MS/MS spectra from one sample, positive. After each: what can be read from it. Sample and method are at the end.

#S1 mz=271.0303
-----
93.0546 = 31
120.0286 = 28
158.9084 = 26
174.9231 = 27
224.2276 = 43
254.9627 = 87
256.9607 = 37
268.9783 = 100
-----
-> Reads as inorganic or metal-containing ion. RT = 16 s

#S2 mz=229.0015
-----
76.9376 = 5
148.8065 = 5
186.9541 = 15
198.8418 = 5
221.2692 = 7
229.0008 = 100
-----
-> Reads as inorganic or metal-containing ion. RT = 136 s

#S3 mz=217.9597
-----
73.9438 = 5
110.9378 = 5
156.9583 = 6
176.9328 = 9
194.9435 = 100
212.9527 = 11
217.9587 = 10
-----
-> Reads as inorganic or metal-containing ion. RT = 371 s

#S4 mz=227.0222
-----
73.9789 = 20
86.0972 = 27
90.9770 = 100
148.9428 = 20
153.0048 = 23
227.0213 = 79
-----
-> Reads as inorganic or metal-containing ion. RT = 406 s

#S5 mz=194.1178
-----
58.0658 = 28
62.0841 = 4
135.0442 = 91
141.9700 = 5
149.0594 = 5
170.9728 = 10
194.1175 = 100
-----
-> [M]+ of C11H16NO2; a weak lead is (4-carboxyphenyl)methyl-trimethylazanium, C[N+](C)(C)Cc1ccc(C(=O)O)cc1 or something close to it. RT = 482 s.
Annotated peaks: 58.0658 C3H8N+; 135.0442 C8H7O2+ loss of C3H9N; 149.0594 C9H9O2+ loss of C2H7N; 194.1175 C11H16NO2+ (precursor)
Possible structures for C11H16NO2 [M]+ (probability): (4-carboxyphenyl)methyl-trimethylazanium, C[N+](C)(C)Cc1ccc(C(=O)O)cc1 0.34; (3-carboxyphenyl)methyl-trimethylazanium, C[N+](C)(C)Cc1cccc(C(=O)O)c1 0.06; other 0.60

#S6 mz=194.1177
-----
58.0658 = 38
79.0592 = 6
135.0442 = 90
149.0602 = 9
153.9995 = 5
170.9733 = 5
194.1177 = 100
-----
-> [M]+ of C11H16NO2; a weak lead is (4-carboxyphenyl)methyl-trimethylazanium, C[N+](C)(C)Cc1ccc(C(=O)O)cc1 or something close to it. RT = 662 s.
Annotated peaks: 58.0658 C3H8N+; 135.0442 C8H7O2+ loss of C3H9N; 149.0602 C9H9O2+ loss of C2H7N; 194.1177 C11H16NO2+ (precursor)
Possible structures for C11H16NO2 [M]+ (probability): (4-carboxyphenyl)methyl-trimethylazanium, C[N+](C)(C)Cc1ccc(C(=O)O)cc1 0.34; (3-carboxyphenyl)methyl-trimethylazanium, C[N+](C)(C)Cc1cccc(C(=O)O)c1 0.06; other 0.60

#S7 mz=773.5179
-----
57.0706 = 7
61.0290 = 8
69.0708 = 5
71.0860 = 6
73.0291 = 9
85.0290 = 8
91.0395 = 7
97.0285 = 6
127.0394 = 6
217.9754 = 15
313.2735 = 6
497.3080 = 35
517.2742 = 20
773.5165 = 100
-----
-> Fragments with one fitting formula: 127.0394 C6H7O3+, 97.0285 C5H5O2+, 91.0395 C3H7O3+, 85.0290 C4H5O2+, 73.0291 C3H5O2+, 71.0860 C5H11+, 61.0290 C2H5O2+, 57.0706 C4H9+. RT = 710 s

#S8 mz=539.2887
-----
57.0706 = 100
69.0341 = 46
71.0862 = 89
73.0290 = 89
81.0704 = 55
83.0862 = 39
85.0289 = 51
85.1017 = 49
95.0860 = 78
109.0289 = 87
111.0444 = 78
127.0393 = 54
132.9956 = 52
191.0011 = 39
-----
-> Fragments with one fitting formula: 127.0393 C6H7O3+, 111.0444 C6H7O2+, 109.0289 C6H5O2+, 95.0860 C7H11+, 85.1017 C6H13+, 85.0289 C4H5O2+, 83.0862 C6H11+, 81.0704 C6H9+, 73.0290 C3H5O2+, 71.0862 C5H11+, 69.0341 C4H5O+. RT = 779 s

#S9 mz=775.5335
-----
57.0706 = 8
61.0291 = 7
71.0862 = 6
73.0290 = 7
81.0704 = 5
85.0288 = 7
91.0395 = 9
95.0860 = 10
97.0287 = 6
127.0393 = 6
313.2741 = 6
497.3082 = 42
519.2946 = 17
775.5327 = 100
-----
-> Fragments with one fitting formula: 127.0393 C6H7O3+, 97.0287 C5H5O2+, 95.0860 C7H11+, 91.0395 C3H7O3+, 85.0288 C4H5O2+, 81.0704 C6H9+, 73.0290 C3H5O2+, 71.0862 C5H11+, 61.0291 C2H5O2+. RT = 790 s

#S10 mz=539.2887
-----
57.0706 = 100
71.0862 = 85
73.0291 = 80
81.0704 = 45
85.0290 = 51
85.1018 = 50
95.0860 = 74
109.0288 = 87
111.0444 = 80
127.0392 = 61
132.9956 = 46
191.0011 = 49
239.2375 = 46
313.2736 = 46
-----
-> Best ion formula, uncertain: C25H47O10S+. This ion alone may not settle the call. RT = 813 s.
Annotated peaks: 57.0706 C4H9+; 71.0862 C5H11+; 73.0291 C3H5O2+; 81.0704 C6H9+; 85.0290 C4H5O2+; 85.1018 C6H13+; 95.0860 C7H11+; 109.0288 C6H5O2+; 111.0444 C6H7O2+; 127.0392 C6H7O3+; 132.9956 C4H5O3S+; 191.0011 C6H7O5S+; 239.2375 C16H31O+; 313.2736 C19H37O3+

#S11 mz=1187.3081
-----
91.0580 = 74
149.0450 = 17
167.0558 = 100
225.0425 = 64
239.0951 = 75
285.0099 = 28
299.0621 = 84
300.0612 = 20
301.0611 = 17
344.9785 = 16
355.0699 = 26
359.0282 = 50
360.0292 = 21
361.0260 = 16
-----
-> Reads as siloxane background ion. RT = 833 s

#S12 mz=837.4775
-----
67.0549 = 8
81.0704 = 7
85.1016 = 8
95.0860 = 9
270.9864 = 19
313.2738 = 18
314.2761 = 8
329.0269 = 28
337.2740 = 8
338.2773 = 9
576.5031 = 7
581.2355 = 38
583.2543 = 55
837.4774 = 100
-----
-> Fragments with one fitting formula: 95.0860 C7H11+, 85.1016 C6H13+, 81.0704 C6H9+, 67.0549 C5H7+. RT = 841 s

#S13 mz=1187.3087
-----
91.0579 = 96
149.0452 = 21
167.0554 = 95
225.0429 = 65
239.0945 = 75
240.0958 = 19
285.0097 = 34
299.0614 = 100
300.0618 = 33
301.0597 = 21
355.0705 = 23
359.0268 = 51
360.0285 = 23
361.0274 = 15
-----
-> Reads as siloxane background ion. RT = 859 s

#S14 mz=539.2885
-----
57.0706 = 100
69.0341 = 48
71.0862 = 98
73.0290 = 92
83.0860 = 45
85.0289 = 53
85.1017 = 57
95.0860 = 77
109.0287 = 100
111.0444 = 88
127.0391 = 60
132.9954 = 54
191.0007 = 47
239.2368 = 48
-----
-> Fragments with one fitting formula: 127.0391 C6H7O3+, 111.0444 C6H7O2+, 109.0287 C6H5O2+, 95.0860 C7H11+, 85.1017 C6H13+, 85.0289 C4H5O2+, 83.0860 C6H11+, 73.0290 C3H5O2+, 71.0862 C5H11+, 69.0341 C4H5O+, 57.0706 C4H9+. Ranked ion formulas (unconfirmed): C25H47O10S+ 0.14. RT = 910 s

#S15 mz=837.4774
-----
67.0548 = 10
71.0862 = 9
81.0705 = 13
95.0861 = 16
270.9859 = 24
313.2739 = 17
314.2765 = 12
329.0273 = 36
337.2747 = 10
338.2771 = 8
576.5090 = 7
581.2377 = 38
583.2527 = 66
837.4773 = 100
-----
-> Fragments with one fitting formula: 95.0861 C7H11+, 81.0705 C6H9+, 71.0862 C5H11+, 67.0548 C5H7+. RT = 911 s

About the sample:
Source: Leptolyngbya boryana PCC 6306
Mass spectrometer: Q Exactive HF
Extract: methanol-water (4:1)
Material: cell pellet
Method: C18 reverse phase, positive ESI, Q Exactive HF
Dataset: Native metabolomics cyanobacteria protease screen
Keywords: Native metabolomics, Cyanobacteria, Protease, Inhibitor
